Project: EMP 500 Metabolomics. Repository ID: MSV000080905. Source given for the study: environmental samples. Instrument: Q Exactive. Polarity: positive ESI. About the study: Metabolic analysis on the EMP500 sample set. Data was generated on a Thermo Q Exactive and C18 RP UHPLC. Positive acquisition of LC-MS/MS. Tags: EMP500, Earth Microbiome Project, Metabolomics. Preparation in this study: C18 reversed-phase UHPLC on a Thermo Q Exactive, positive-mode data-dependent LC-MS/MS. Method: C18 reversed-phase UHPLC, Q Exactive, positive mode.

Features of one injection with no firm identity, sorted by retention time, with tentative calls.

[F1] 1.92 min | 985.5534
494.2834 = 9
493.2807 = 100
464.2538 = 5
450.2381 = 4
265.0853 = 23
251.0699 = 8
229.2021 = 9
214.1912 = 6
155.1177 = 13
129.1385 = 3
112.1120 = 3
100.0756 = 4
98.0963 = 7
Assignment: Best ion formula, uncertain: C56H73N8O8+. (p = 0.62)

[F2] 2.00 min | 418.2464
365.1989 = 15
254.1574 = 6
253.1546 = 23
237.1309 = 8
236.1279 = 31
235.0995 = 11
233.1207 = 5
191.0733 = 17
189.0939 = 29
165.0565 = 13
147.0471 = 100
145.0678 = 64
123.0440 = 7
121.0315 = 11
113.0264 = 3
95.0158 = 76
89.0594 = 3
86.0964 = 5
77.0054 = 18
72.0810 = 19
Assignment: Small ions: 123.0440 C7H7O2+, 72.0810 C4H10N+. No formula scored well. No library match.

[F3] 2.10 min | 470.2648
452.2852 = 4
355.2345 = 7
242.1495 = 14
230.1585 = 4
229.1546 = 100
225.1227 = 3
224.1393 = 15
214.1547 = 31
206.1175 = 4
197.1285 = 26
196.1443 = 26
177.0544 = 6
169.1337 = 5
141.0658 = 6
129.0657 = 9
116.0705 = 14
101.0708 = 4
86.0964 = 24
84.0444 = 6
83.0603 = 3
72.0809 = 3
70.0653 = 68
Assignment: Small ions: 141.0658 C6H9N2O2+, 129.0657 C5H9N2O2+, 116.0705 C5H10NO2+, 86.0964 C5H12N+, 84.0444 C4H6NO+, 70.0653 C4H8N+. Candidate ion formulas, none certain: C26H36N3O5+ (94% of fragment height). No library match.

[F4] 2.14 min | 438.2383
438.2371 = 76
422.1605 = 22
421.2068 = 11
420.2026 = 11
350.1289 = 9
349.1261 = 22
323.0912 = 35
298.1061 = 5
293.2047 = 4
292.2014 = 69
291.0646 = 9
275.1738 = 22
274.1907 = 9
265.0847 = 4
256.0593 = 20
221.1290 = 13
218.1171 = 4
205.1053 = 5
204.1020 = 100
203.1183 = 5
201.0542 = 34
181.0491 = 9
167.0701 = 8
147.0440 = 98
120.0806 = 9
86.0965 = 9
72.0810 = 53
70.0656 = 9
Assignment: Likely Dicoumaroyl Spermidine, O=C(C=Cc1ccc(O)cc1)NCCCCNCCCNC(=O)C=Cc1ccc(O)cc1 or a close isomer (C25H31N3O4, [M+H]+). (p = 0.79).
Candidates for C25H31N3O4 [M+H]+, with the chance of each: Dicoumaroyl Spermidine, O=C(C=Cc1ccc(O)cc1)NCCCCNCCCNC(=O)C=Cc1ccc(O)cc1 (41%); O=C1CC(c2ccc(O)cc2)NCCCN(C(=O)C=Cc2ccc(O)cc2)CCCCN1 (10%); other (49%)

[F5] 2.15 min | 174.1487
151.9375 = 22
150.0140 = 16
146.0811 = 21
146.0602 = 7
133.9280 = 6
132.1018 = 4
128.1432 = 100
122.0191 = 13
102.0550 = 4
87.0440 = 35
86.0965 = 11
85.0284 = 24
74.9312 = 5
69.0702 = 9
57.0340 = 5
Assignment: Neutral losses: CH2O2 to 128.1432. Likely formula C9H19NO2 ([M+H]+, ion C9H20NO2+). Class: Carboxylic acids and derivatives. (p = 0.79)

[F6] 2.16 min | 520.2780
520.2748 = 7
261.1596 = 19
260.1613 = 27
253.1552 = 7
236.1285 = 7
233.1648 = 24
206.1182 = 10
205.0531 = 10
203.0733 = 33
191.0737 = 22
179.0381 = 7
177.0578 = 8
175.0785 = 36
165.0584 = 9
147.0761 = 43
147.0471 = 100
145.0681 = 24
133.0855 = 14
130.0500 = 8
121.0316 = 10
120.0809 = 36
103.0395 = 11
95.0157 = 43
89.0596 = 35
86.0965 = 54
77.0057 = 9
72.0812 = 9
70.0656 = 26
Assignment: Best ion formula, uncertain: C25H38N5O7+. A better scan would help confirm this. (p = 0.75)

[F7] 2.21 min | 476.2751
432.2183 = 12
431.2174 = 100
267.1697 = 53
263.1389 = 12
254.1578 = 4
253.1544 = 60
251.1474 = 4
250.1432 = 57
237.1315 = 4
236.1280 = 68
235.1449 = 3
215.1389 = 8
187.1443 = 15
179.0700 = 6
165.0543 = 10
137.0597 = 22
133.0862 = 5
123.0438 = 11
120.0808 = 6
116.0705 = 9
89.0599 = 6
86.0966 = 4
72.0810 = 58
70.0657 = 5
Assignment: Neutral losses: C2H7N to 431.2174. Small ions: 120.0808 C8H10N+, 116.0705 C5H10NO2+, 89.0599 C4H9O2+, 72.0810 C4H10N+, 70.0657 C4H8N+. Candidate ion formulas, none certain: C25H38N3O6+ (96% of fragment height). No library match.

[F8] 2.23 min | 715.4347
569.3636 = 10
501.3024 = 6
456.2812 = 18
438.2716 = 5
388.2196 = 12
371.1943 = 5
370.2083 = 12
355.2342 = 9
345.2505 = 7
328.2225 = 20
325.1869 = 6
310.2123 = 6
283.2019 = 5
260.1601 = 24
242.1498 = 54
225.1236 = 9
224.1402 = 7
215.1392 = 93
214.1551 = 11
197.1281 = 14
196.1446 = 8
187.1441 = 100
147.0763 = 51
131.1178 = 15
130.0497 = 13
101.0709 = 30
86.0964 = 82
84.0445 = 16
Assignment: Small ions: 147.0763 C5H11N2O3+, 131.1178 C6H15N2O+, 130.0497 C5H8NO3+, 101.0709 C4H9N2O+, 86.0964 C5H12N+, 84.0445 C4H6NO+. No formula scored well. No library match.

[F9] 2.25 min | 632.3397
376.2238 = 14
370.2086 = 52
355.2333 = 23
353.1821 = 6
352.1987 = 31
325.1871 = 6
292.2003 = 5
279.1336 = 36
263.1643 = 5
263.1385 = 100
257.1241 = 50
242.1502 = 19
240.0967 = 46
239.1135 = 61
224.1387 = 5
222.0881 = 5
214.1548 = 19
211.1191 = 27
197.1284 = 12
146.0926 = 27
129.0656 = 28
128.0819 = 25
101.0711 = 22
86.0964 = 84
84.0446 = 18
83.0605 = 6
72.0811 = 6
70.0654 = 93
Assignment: Likely formula C30H45N7O8 ([M+H]+, ion C30H46N7O8+). Class: Polypeptides. (p = 0.80)

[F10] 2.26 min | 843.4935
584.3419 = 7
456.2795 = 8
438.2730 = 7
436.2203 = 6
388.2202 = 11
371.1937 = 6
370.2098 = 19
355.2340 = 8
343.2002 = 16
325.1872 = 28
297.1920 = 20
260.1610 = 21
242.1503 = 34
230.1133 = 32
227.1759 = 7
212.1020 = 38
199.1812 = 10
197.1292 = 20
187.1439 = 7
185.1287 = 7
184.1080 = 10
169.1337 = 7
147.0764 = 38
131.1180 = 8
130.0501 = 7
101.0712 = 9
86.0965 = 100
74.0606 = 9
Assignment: Small ions: 169.1337 C9H17N2O+, 147.0764 C5H11N2O3+, 131.1180 C6H15N2O+, 130.0501 C5H8NO3+, 101.0712 C4H9N2O+, 86.0965 C5H12N+, 74.0606 C3H8NO+. No formula scored well. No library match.

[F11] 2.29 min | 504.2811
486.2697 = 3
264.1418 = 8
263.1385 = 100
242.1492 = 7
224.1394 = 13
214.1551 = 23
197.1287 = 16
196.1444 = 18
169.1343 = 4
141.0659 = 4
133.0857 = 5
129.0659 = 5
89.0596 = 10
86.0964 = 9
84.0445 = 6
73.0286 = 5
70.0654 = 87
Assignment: Likely formula C25H37N5O6 ([M+H]+, ion C25H38N5O6+). (p = 0.87).
Candidates for C25H37N5O6 [M+H]+, with the chance of each: CCC(C)C(NC(=O)C(N)CCC(N)=O)C(=O)N1CCCC1C(=O)NC(Cc1ccccc1)C(=O)O (in silico) (15%); CC(C)CC(NC(=O)C(N)CCC(N)=O)C(=O)N1CCCC1C(=O)NC(Cc1ccccc1)C(=O)O (in silico) (3%); other (82%)

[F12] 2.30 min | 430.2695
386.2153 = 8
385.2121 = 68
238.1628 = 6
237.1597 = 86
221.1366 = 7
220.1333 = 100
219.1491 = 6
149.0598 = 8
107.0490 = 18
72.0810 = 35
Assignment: Neutral losses: C2H7N to 385.2121. Best ion formula, uncertain: C24H36N3O4+. A better scan would help confirm this. (p = 0.73)

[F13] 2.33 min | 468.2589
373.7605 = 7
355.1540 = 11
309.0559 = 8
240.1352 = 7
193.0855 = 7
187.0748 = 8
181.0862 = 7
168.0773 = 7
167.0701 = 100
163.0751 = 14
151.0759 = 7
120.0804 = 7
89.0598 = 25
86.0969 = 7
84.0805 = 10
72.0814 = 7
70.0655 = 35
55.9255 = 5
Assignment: Best ion formula, uncertain: C24H38NO8+. (p = 0.55)

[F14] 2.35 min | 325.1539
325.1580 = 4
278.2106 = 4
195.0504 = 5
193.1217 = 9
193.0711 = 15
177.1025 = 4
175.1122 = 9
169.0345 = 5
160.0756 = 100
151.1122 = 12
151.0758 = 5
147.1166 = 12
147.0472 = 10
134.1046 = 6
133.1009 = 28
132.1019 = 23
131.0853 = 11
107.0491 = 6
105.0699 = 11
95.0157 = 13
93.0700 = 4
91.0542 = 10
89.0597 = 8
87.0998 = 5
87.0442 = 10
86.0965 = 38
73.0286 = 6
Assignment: [M+H]+ of C19H20N2O3; best candidate, uncertain: O=C(CCc1ccc(O)cc1)NCCc1c[nH]c2ccc(O)cc12. (p = 0.67).
Candidates for C19H20N2O3 [M+H]+, with the chance of each: O=C(CCc1ccc(O)cc1)NCCc1c[nH]c2ccc(O)cc12 (67%); other (33%)

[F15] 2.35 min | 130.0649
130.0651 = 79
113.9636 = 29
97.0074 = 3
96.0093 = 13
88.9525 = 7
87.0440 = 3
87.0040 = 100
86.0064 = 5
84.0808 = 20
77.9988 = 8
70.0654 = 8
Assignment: Best ion formula, uncertain: C9H8N+. A better scan would help confirm this. Much of the strong signal is not assigned to this ion.
